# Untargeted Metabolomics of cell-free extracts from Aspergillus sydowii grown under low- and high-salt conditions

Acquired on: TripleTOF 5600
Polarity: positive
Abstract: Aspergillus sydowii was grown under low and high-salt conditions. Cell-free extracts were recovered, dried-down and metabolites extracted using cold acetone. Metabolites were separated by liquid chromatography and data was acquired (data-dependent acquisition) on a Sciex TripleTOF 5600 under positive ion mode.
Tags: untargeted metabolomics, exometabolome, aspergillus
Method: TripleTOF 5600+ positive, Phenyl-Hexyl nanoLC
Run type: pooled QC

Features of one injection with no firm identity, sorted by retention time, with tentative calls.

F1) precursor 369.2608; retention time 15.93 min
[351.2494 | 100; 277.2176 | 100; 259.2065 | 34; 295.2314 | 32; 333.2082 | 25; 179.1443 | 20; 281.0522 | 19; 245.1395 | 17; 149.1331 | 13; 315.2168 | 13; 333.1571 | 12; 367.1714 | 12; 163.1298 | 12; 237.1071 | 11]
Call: Precursor loses H2O to 351.2494. By mass alone: 149.1331 C11H17+. No formula scored well. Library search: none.

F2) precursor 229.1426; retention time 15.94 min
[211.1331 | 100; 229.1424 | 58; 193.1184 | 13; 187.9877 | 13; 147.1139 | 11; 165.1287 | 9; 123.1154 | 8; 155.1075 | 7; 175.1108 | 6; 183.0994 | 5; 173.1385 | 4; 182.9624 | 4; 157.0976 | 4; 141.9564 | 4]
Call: Likely formula C12H20O4 ([M+H]+, ion C12H21O4+).
Fragment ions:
  229.1424 precursor
  211.1331 C12H19O3+ loss of H2O
  175.1108 C12H15O+ loss of 3 H2O
  165.1287 C11H17O+ loss of CH2O2 + H2O
  155.1075 C9H15O2+ loss of C3H6O2

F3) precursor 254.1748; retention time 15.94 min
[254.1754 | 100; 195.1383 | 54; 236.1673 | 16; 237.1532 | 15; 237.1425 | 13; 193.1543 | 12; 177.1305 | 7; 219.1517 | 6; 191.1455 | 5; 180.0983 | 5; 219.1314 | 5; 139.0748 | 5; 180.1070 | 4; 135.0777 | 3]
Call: Tentative composition C14H24NO3+. A better scan would help confirm this.

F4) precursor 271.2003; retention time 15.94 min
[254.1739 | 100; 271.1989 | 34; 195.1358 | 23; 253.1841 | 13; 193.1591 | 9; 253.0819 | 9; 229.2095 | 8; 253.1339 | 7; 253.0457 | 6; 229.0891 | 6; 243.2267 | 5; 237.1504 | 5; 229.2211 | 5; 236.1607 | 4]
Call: Tentative composition C14H27N2O3+. This ion alone may not settle the call.
Fragment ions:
  271.1989 precursor
  254.1739 C14H24NO3+ loss of NH3
  193.1591 C13H21O+ loss of CH6N2O2

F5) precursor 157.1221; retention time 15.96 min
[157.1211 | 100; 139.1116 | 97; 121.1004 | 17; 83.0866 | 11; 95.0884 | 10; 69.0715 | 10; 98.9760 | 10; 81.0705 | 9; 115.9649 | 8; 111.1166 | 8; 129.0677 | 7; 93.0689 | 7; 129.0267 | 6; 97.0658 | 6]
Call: Likely formula C9H16O2 ([M+H]+, ion C9H17O2+). Class: Lactones.
Fragment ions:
  157.1211 precursor
  139.1116 C9H15O+ loss of H2O
  121.1004 C9H13+ loss of 2 H2O
  111.1166 C8H15+ loss of CH2O2
  97.0658 C6H9O+ loss of C3H8O
  93.0689 C7H9+ loss of C2H8O2
  83.0866 C6H11+ loss of C3H6O2
  81.0705 C6H9+ loss of C3H8O2
Possible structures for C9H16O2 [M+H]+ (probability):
  Delta-nonalactone, CCCCC1CCCC(=O)O1, p=22%
  -Nonanolactone, CCCCCC1CCC(=O)O1, p=6%
  Ethyl 4-heptenoate, CCC=CCCC(=O)OCC, p=5%
  7-propan-2-yloxepan-2-one, CC(C)C1CCCCC(=O)O1, p=3%
  ethyl 2-heptenoate, CCCCC=CC(=O)OCC, p=3%
  something else, p=61%

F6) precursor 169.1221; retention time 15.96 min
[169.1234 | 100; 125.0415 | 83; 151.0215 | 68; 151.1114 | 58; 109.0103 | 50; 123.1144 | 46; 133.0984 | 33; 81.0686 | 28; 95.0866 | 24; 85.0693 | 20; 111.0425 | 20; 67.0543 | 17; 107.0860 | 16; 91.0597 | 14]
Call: Likely formula C10H16O2 ([M+H]+, ion C10H17O2+).

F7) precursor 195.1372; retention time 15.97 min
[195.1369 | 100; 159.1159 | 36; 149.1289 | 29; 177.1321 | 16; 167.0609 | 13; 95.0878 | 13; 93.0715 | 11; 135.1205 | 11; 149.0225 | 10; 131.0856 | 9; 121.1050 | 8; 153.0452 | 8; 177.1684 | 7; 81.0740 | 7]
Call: Composition C12H19O2+; not identified further.

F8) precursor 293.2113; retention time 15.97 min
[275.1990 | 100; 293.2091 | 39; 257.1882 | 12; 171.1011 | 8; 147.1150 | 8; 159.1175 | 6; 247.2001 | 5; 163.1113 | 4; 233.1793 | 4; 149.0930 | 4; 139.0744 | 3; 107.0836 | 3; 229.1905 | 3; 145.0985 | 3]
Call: Likely formula C18H28O3 ([M+H]+, ion C18H29O3+).
Fragment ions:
  293.2091 precursor
  275.1990 C18H27O2+ loss of H2O
  171.1011 C9H15O3+ loss of C9H14
  163.1113 C11H15O+ loss of C7H14O2
  159.1175 C12H15+ loss of C6H14O3

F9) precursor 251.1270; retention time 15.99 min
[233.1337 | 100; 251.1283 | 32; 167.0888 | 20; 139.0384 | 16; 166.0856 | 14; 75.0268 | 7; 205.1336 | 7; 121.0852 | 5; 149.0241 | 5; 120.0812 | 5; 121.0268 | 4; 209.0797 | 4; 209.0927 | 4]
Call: Tentative composition C12H20NaO4+. This ion alone may not settle the call. Some main peaks are unassigned, so the spectrum may be mixed.

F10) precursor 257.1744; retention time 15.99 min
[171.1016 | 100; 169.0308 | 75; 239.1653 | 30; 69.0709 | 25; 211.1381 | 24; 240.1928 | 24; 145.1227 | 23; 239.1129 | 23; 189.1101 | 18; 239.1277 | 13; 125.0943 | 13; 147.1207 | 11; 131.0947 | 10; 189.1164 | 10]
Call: Likely formula C14H24O4 ([M+H]+, ion C14H25O4+).

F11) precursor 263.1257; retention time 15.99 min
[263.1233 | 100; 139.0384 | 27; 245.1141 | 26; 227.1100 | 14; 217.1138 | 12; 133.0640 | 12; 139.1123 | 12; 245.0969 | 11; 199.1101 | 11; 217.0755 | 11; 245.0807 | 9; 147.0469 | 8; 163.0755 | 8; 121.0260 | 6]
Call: Precursor loses CH2O2 + H2O to 199.1101. No formula scored well. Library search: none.

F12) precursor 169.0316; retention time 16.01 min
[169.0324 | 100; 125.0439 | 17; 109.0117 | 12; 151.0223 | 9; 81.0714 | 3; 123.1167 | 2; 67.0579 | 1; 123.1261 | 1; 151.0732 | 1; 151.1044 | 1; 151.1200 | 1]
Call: Tentative composition C8H9O2S+. This spectrum alone may not be enough to confirm it.
Fragment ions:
  169.0324 precursor
  151.0223 C8H7OS+ loss of H2O
  109.0117 C6H5S+ loss of C2H4O2
Possible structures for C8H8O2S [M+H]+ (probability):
  4-methylsulfanylbenzoic acid, CSc1ccc(C(=O)O)cc1, p=7%
  5,6-dihydro-4H-cyclopenta[b]thiophene-2-carboxylic acid, O=C(O)c1cc2c(s1)CCC2, p=4%
  something else, p=89%

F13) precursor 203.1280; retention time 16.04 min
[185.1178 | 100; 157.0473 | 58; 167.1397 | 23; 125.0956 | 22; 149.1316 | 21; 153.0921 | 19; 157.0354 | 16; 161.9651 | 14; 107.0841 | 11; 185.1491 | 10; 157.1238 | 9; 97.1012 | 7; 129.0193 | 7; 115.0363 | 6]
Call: Tentative composition C10H19O4+. This spectrum alone may not be enough to confirm it.

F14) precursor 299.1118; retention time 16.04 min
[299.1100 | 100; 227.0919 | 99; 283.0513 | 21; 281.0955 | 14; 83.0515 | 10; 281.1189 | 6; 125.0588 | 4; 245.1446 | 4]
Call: Tentative composition C12H20NaO7+. This ion alone may not settle the call.
Fragment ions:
  299.1100 precursor
  227.0919 C11H15O5+ loss of CH5NaO2
  125.0588 C7H9O2+ loss of C5H11NaO5

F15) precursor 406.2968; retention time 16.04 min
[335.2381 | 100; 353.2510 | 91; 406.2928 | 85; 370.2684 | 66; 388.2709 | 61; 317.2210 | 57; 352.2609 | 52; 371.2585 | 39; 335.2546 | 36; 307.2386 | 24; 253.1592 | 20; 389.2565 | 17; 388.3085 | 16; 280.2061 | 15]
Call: Tentative composition C24H40NO4+.

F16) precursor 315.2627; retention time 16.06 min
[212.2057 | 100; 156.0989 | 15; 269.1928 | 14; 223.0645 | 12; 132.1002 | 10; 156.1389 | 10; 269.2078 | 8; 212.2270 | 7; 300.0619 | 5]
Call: Tentative composition C17H35N2O3+. A better scan would help confirm this. Some main peaks are unassigned, so the spectrum may be mixed.

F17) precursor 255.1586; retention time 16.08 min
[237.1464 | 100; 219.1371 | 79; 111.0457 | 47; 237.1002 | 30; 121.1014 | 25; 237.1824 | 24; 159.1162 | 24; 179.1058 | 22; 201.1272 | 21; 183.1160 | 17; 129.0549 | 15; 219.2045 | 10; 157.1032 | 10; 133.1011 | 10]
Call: Composition C14H23O4+; not identified further.

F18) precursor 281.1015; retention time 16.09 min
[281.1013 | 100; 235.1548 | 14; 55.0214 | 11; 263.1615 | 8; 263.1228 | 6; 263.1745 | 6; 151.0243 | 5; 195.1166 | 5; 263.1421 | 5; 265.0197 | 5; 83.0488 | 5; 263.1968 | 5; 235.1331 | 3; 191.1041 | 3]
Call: Composition C14H17O6+; not identified further. This ion alone may not settle the call.

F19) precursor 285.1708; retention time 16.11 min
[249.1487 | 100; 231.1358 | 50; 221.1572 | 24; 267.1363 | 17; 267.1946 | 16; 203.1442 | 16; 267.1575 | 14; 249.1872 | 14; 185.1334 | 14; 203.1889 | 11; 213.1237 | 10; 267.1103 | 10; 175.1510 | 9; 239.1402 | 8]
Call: Likely formula C15H24O5 ([M+H]+, ion C15H25O5+).
Fragment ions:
  267.1575 C15H23O4+ loss of H2O
  249.1487 C15H21O3+ loss of 2 H2O
  203.1442 C14H19O+ loss of CH6O4
  185.1334 C14H17+ loss of CH8O5

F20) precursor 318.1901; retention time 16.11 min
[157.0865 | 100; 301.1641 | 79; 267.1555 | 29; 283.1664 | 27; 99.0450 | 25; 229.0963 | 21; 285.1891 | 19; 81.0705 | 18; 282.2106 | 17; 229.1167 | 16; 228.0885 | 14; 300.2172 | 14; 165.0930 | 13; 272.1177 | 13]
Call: Tentative composition C15H28NO6+. This spectrum alone may not be enough to confirm it.
Fragment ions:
  301.1641 C15H25O6+ loss of NH3
  229.0963 C10H15NO5+•
  157.0865 C8H13O3+ loss of C7H15NO3
  99.0450 C5H7O2+
  81.0705 C6H9+

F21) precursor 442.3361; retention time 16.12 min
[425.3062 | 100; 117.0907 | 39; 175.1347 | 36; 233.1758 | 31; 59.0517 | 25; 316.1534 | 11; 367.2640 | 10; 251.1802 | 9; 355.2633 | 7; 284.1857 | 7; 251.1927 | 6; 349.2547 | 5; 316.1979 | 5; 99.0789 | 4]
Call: Tentative composition C21H48NO8+. This ion alone may not settle the call.

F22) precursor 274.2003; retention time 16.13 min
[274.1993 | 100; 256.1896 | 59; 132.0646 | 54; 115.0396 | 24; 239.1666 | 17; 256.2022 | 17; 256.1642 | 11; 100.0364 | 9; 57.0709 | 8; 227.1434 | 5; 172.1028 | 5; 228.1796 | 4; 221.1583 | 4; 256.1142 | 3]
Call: Composition C14H28NO4+; not identified further. A better scan would help confirm this.
Fragment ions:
  274.1993 precursor
  256.1896 C14H26NO3+ loss of H2O
  132.0646 C5H10NO3+ loss of C9H18O
  115.0396 C5H7O3+ loss of C9H21NO
  57.0709 C4H9+

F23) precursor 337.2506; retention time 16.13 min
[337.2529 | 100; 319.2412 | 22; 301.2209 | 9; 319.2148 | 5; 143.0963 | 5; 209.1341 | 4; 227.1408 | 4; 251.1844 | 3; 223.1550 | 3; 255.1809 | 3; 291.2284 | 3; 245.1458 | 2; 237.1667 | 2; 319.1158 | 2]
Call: Precursor loses H2O to 319.2412. No formula scored well. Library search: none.

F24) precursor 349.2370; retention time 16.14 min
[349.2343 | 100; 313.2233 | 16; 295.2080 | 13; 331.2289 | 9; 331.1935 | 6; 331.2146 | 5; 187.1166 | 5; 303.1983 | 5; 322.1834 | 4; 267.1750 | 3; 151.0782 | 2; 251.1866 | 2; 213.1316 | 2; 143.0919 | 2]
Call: Precursor loses H2O to 331.2289. By mass alone: 143.0919 C5H11N4O+. No formula scored well. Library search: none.

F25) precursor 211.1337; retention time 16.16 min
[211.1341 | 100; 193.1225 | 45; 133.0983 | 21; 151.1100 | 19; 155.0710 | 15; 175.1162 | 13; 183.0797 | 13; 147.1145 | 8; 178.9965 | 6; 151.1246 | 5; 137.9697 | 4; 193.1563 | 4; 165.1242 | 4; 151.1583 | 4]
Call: Likely formula C12H18O3 ([M+H]+, ion C12H19O3+).

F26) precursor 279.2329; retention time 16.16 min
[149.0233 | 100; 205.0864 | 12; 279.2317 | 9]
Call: Tentative composition C18H31O2+. May be an in-source fragment. Some main peaks are unassigned, so the spectrum may be mixed.

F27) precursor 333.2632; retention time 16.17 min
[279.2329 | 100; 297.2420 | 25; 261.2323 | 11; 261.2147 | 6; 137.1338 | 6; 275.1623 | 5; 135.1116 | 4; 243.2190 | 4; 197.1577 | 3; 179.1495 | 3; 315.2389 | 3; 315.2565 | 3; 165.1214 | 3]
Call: Likely formula C18H36O5 ([M+H]+, ion C18H37O5+).
Fragment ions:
  297.2420 C18H33O3+ loss of 2 H2O
  279.2329 C18H31O2+ loss of 3 H2O
  137.1338 C10H17+ loss of C8H20O5
Possible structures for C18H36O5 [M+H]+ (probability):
  9,10,12-trihydroxyoctadecanoic acid, CCCCCCC(O)CC(O)C(O)CCCCCCCC(=O)O, p=7%
  9,10,13-trihydroxystearic acid, CCCCCC(O)CCC(O)C(O)CCCCCCCC(=O)O, p=7%
  18,18,18-trihydroxyoctadecanoic acid, O=C(O)CCCCCCCCCCCCCCCCC(O)(O)O, p=6%
  Isophloionolic acid, O=C(O)CCCCCCCC(O)C(O)CCCCCCCCO, p=6%
  10,13,16-trihydroxyoctadecanoic acid, CCC(O)CCC(O)CCC(O)CCCCCCCCC(=O)O, p=4%
  something else, p=70%

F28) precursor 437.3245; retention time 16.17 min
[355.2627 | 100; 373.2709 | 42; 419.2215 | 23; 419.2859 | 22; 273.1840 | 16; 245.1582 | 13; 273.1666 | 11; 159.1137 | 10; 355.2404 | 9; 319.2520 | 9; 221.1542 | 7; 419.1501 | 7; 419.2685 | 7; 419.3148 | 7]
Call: Likely formula C26H44O5 ([M+H]+, ion C26H45O5+).

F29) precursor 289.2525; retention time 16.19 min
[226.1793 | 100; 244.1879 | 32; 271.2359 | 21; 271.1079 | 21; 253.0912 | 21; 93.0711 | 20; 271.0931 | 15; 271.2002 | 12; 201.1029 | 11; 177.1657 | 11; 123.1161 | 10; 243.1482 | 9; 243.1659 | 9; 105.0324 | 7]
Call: Tentative composition C20H33O+.
